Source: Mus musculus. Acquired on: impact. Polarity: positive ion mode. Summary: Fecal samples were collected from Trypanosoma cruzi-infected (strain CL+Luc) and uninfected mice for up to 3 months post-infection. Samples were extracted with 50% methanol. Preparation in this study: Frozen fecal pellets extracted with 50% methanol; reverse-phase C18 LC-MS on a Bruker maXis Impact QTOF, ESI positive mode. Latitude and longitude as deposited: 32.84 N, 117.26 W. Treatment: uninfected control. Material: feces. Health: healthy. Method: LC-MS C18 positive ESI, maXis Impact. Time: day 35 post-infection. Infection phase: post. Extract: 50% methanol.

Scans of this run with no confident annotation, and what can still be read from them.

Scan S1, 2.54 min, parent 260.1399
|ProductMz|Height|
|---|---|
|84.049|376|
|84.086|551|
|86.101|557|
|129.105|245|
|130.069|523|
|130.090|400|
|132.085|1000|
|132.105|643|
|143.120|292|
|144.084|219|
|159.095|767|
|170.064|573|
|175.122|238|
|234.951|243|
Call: Tentative composition C14H18N3O2+. Some main peaks are unassigned, so the spectrum may be mixed.

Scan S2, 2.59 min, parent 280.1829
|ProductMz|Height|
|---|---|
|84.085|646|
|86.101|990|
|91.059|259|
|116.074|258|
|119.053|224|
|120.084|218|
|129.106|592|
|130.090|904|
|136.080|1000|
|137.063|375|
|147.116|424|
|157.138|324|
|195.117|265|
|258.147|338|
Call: Unassigned.

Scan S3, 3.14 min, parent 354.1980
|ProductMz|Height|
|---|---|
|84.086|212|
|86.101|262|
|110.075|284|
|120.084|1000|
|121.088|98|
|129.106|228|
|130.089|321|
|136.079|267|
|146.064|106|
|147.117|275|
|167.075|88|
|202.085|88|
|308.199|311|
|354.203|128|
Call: Tentative composition C15H29N3NaO5+. Another ion of the same compound would help confirm this. Some main peaks are unassigned, so the spectrum may be mixed.

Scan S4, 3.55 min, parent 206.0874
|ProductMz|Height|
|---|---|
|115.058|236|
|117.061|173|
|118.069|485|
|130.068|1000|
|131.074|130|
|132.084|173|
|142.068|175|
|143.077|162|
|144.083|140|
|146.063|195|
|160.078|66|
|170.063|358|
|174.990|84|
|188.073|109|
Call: Tentative composition C8H16NO3S+. The call may need more than this one scan.
Assigned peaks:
170.063: C8H12NOS+ (2 H2O lost)
146.063: C6H12NOS+ (C2H4O2 lost)
142.068: C7H12NS+ (CH2O2 + H2O lost)
132.084: C6H14NS+ (C2H2O3 lost)
130.068: C6H12NS+ (C2H4O3 lost)
118.069: C5H12NS+ (C3H4O3 lost)
115.058: C6H11S+ (C2H5NO3 lost)

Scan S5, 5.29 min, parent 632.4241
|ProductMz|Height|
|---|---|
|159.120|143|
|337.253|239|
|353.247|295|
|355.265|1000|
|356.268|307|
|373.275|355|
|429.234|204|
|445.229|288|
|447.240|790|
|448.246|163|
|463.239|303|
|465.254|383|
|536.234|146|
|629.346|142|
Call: No annotation.

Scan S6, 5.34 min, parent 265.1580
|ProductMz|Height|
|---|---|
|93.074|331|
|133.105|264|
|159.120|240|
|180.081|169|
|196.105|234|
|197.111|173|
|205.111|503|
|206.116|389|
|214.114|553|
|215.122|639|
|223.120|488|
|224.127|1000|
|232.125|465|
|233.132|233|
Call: Tentative composition C19H21O+. The call may need more than this one scan. Some main peaks are unassigned, so the spectrum may be mixed.

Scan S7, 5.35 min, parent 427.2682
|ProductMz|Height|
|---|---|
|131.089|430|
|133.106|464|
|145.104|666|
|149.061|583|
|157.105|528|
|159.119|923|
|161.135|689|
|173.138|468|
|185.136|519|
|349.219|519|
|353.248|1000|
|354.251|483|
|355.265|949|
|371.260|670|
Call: Precursor loses C6H6 to 349.219.

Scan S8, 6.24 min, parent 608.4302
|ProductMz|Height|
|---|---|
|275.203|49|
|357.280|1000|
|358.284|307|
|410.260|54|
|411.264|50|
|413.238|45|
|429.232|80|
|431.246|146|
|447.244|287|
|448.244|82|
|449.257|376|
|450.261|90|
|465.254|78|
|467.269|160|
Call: Ranked ion formulas (unconfirmed): C33H58N3O7+ (71% of fragment height).

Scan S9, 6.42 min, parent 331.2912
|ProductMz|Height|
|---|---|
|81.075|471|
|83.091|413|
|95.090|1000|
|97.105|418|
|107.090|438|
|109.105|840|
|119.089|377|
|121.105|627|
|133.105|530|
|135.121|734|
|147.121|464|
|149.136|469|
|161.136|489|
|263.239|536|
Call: No annotation.

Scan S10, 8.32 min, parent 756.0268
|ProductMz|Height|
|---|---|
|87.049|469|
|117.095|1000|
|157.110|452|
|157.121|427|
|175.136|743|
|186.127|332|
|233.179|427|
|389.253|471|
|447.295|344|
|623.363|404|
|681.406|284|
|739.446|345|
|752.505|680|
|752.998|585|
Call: No confident match or formula.

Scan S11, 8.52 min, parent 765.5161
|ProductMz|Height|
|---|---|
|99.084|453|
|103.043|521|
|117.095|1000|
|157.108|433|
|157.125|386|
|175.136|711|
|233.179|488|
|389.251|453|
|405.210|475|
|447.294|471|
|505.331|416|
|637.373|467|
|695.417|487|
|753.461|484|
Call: Unknown.

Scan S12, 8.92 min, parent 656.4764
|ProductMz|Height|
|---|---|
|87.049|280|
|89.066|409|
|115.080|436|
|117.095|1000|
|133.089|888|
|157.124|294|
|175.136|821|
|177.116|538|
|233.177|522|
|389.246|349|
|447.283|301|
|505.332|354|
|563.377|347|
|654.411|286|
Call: Unassigned.

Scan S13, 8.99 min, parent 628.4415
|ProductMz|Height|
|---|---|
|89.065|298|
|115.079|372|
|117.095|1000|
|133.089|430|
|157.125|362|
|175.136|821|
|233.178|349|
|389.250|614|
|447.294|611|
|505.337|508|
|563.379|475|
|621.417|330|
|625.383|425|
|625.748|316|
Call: Likely siloxane background ion. A better scan would help confirm this.

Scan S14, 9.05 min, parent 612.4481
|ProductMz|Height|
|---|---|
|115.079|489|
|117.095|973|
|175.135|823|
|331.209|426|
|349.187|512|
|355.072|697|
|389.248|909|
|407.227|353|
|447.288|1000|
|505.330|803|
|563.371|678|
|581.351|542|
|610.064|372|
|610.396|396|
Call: Unknown.

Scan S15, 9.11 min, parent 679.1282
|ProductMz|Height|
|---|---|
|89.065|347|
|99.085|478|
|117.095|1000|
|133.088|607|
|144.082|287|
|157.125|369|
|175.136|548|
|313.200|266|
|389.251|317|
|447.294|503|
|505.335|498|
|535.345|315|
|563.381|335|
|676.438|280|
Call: Unknown.

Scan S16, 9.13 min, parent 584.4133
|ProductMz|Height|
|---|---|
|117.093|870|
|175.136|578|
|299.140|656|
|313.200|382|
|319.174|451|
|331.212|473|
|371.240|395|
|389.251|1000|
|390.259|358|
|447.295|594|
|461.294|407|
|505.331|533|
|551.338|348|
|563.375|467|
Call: Not annotated.

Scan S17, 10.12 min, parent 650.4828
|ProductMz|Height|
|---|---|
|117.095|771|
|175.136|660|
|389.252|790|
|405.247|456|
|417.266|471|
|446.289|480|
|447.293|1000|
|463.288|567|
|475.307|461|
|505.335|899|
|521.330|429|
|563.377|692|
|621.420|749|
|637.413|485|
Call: Ranked ion formulas (unconfirmed): C41H64NO5+ (75% of fragment height).
